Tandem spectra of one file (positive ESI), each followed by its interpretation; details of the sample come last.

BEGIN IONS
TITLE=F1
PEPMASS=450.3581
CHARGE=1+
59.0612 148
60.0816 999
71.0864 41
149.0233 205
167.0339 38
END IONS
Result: Tentative composition C27H48NO4+. This ion alone may not settle the call. Retention time: 434 s.
Annotated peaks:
71.0864: C5H11+
149.0233: C8H5O3+

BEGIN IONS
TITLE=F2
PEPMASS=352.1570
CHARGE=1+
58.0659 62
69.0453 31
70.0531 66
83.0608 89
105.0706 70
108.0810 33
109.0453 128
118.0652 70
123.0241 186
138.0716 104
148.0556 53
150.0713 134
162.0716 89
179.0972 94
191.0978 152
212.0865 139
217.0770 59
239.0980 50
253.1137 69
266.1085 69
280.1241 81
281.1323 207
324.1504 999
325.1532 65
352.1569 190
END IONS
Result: Small ions: 118.0652 C8H8N+, 105.0706 C8H9+, 83.0608 C4H7N2+. Retention time: 435 s.

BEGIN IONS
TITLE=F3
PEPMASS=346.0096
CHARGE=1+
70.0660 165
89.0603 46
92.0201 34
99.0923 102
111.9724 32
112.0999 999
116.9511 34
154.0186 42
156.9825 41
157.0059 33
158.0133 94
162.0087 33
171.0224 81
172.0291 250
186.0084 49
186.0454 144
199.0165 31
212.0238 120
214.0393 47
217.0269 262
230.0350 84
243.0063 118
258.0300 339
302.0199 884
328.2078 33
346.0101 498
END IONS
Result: Losses from the precursor: CO2 to 302.0199. Small ions: 99.0923 C5H11N2+. Retention time: 435 s.

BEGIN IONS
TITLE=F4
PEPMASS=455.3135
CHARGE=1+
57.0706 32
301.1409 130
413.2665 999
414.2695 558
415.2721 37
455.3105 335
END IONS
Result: Tentative composition C27H44NaO4+. Retention time: 435 s.

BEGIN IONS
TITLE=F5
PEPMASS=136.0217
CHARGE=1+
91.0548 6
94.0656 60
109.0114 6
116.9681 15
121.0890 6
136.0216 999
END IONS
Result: Tentative composition C7H6NS+. Retention time: 436 s.

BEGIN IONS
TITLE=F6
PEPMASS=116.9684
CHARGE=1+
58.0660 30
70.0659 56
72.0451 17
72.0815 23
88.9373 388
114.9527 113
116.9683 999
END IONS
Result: Likely inorganic or metal-containing ion. Retention time: 437 s.

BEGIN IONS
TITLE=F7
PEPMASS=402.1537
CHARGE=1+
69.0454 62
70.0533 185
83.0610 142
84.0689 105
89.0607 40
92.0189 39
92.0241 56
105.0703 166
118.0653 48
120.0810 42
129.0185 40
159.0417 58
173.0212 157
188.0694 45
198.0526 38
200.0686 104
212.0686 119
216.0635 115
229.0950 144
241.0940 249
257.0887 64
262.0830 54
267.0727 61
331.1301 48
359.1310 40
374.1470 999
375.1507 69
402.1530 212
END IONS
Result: Small ions: 105.0703 C8H9+, 83.0610 C4H7N2+, 69.0454 C3H5N2+. Formula candidates: C15H22ClN9NaO+ (score 0.36, explains 96%). Retention time: 438 s.

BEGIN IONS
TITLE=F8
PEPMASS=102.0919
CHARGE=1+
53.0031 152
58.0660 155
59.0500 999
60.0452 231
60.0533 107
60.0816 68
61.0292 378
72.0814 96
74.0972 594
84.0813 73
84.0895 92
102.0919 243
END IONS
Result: Tentative composition C5H12NO+. Retention time: 438 s.
Annotated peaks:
58.0660: C3H8N+ loss of C2H4O
59.0500: C3H7O+ loss of C2H5N
60.0452: C2H6NO+ loss of C3H6
60.0816: C3H10N+ loss of C2H2O
72.0814: C4H10N+ loss of CH2O
74.0972: C4H12N+ loss of CO
84.0813: C5H10N+ loss of H2O
102.0919: C5H12NO+ (precursor)

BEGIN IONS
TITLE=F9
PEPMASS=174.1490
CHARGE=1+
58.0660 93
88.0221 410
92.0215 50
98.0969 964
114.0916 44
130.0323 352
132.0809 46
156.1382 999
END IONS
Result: Ion formula C9H20NO2+; adduct and structure open. Retention time: 440 s.
Annotated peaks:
58.0660: C3H8N+
98.0969: C6H12N+ loss of C3H8O2
114.0916: C6H12NO+ loss of C3H8O
156.1382: C9H18NO+ loss of H2O
Possible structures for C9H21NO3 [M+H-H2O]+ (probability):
0.30 Triisopropanolamine, CC(O)CN(CC(C)O)CC(C)O
0.70 something else

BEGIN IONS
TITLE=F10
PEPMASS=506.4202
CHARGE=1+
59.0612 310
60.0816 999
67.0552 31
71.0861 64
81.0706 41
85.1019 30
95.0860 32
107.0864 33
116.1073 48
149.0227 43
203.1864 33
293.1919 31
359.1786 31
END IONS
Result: Tentative composition C31H56NO4+. The call may need more than this one scan. Retention time: 440 s.
Annotated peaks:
71.0861: C5H11+
81.0706: C6H9+

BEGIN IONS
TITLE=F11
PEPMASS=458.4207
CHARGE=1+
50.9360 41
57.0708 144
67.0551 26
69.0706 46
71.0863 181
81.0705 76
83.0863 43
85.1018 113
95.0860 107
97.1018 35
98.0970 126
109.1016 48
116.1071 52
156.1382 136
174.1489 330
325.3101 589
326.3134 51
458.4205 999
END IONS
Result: Ion formula C27H56NO4+; adduct and structure open. Retention time: 441 s.
Annotated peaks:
57.0708: C4H9+
67.0551: C5H7+
69.0706: C5H9+
71.0863: C5H11+
81.0705: C6H9+
83.0863: C6H11+
85.1018: C6H13+
95.0860: C7H11+
97.1018: C7H13+
98.0970: C6H12N+
109.1016: C8H13+
116.1071: C6H14NO+
156.1382: C9H18NO+
174.1489: C9H20NO2+
458.4205: C27H56NO4+ (precursor)

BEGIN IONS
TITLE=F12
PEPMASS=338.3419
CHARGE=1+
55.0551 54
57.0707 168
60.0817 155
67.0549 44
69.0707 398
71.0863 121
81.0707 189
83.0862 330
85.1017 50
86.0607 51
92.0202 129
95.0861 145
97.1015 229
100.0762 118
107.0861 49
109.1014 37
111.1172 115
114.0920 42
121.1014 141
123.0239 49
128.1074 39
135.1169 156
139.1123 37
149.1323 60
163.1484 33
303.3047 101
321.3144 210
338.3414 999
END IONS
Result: Tentatively the lipid FA 22:1 amide (C22H43NO, [M+H]+). Retention time: 442 s.
Annotated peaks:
55.0551: C4H7+
57.0707: C4H9+
60.0817: C3H10N+
67.0549: C5H7+
69.0707: C5H9+
71.0863: C5H11+
81.0707: C6H9+
83.0862: C6H11+
85.1017: C6H13+
86.0607: C4H8NO+
95.0861: C7H11+
97.1015: C7H13+
100.0762: C5H10NO+
107.0861: C8H11+
109.1014: C8H13+
111.1172: C8H15+
114.0920: C6H12NO+
121.1014: C9H13+
128.1074: C7H14NO+
135.1169: C10H15+
139.1123: C9H15O+
149.1323: C11H17+
163.1484: C12H19+
338.3414: C22H44NO+ (precursor)

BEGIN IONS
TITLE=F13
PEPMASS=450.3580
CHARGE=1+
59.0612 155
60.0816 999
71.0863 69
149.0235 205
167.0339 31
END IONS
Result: Tentative composition C27H48NO4+. This ion alone may not settle the call. Retention time: 443 s.
Annotated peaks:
71.0863: C5H11+
149.0235: C8H5O3+

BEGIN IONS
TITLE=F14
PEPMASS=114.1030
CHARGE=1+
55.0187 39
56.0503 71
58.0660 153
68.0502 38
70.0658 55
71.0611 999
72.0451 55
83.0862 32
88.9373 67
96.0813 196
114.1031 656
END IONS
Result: Likely formula C5H11N3 ([M+H]+, ion C5H12N3+). Retention time: 443 s.
Annotated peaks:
56.0503: C3H6N+ loss of C2H6N2
58.0660: C3H8N+ loss of C2H4N2
70.0658: C4H8N+ loss of CH4N2
71.0611: C3H7N2+ loss of C2H5N
114.1031: C5H12N3+ (precursor)

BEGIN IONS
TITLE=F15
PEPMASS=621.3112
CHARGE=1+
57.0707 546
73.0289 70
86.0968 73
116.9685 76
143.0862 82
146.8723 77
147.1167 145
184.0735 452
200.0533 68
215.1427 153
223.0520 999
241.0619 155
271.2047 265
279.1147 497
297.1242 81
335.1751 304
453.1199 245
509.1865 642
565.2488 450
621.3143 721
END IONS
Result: Small ions: 143.0862 C11H11+, 86.0968 C5H12N+, 73.0289 C3H5O2+. Retention time: 444 s.

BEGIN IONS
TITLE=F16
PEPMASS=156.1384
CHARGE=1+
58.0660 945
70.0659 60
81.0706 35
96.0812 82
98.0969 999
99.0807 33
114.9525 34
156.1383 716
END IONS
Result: Tentatively Triacetonamine, CC1(C)CC(=O)CC(C)(C)N1 (C9H17NO, [M+H]+). Retention time: 445 s.
Annotated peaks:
58.0660: C3H8N+ loss of C6H10O
70.0659: C4H8N+ loss of C5H10O
96.0812: C6H10N+ loss of C3H8O
98.0969: C6H12N+ loss of C3H6O
156.1383: C9H18NO+ (precursor)
Possible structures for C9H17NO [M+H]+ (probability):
0.66 Triacetonamine, CC1(C)CC(=O)CC(C)(C)N1
0.34 something else

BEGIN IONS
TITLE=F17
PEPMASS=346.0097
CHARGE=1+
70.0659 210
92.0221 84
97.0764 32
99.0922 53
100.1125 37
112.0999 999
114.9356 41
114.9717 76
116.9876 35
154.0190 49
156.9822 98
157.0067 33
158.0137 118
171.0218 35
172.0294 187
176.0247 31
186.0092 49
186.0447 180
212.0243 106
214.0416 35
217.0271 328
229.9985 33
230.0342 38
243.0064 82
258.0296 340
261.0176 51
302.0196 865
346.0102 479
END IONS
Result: Losses from the precursor: CO2 to 302.0196. Small ions: 99.0922 C5H11N2+, 70.0659 C4H8N+. Commonly read as 70.0659 (proline immonium), though other structures fit. Retention time: 445 s.

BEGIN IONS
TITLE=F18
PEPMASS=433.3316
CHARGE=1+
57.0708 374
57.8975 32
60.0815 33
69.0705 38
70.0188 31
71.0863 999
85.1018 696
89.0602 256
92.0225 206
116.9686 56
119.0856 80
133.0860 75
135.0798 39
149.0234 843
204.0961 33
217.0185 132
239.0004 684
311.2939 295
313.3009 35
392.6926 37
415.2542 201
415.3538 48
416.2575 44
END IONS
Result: Likely formula C27H44O4 ([M+H]+, ion C27H45O4+). Class: Benzene and substituted derivatives. Retention time: 445 s.
Annotated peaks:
57.0708: C4H9+
71.0863: C5H11+
85.1018: C6H13+
119.0856: C9H11+
149.0234: C8H5O3+
Possible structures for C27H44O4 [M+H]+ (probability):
0.14 CC(C)CCCCCCCOC(=O)c1ccccc1C(=O)OCCCCCCC(C)C
0.09 2-O-decyl 1-O-nonyl benzene-1,2-dicarboxylate, CCCCCCCCCCOC(=O)c1ccccc1C(=O)OCCCCCCCCC
0.77 something else

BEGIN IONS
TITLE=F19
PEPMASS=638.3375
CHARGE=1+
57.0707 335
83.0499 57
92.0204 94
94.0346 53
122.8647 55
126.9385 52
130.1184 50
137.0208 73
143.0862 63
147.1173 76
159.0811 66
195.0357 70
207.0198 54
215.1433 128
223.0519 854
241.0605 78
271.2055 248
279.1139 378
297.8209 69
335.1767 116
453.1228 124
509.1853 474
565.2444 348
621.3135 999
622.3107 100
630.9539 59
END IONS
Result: Tentatively CC(C)(C)c1ccc(OP2OCC3(CO2)COP(=O)(Oc2ccc(C(C)(C)C)cc2C(C)(C)C)OC3)c(C(C)(C)C)c1 (C33H50O7P2, [M+NH4]+). Retention time: 445 s.
Annotated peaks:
57.0707: C4H9+
83.0499: C5H7O+
143.0862: C11H11+
147.1173: C11H15+
159.0811: C11H11O+
207.0198: C3H13O6P2+
215.1433: C15H19O+
223.0519: C11H12O3P+
279.1139: C8H25O6P2+
335.1767: C12H33O6P2+
621.3135: C33H51O7P2+ loss of NH3
Possible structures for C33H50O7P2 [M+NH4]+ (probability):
0.53 CC(C)(C)c1ccc(OP2OCC3(CO2)COP(=O)(Oc2ccc(C(C)(C)C)cc2C(C)(C)C)OC3)c(C(C)(C)C)c1
0.47 something else

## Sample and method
MS platform: Q-Exactive MS
Study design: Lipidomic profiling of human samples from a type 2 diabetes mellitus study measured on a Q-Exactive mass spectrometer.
Run type: pooled QC
Study: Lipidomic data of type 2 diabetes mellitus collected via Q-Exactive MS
Tags: metabolomics
MassIVE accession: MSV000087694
